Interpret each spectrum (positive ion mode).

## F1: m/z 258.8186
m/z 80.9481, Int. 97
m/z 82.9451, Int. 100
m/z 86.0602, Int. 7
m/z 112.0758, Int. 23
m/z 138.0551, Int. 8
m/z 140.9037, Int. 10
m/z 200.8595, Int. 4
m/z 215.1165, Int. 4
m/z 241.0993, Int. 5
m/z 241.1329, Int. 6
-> Reads as inorganic or metal-containing ion. Confidence 0.80. Retention 0.7 min.

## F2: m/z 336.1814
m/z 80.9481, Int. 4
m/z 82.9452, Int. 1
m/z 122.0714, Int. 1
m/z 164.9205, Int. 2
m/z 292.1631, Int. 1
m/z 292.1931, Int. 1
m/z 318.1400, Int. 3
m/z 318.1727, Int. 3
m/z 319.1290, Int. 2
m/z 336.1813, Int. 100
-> Ion formula probably C18H26NO5+. This scan alone may not settle the call. Retention 0.7 min.

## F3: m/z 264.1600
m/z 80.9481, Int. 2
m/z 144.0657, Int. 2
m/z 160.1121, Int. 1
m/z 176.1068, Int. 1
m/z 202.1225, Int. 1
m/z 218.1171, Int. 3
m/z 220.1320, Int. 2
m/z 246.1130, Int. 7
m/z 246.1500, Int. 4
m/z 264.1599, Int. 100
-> Ion formula C15H22NO3+; adduct and structure open. Retention 0.7 min.

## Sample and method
Source given for the study: environmental samples
MS platform: Q Exactive
Preparation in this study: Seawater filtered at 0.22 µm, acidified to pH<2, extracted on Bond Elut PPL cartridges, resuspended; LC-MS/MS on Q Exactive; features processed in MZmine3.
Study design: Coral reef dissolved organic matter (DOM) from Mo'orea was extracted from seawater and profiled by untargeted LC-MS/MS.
Setting: coral reef, Mo'orea
Material: seawater DOM (PPL extract)
Method: Q Exactive LC-MS/MS, PPL extract
Data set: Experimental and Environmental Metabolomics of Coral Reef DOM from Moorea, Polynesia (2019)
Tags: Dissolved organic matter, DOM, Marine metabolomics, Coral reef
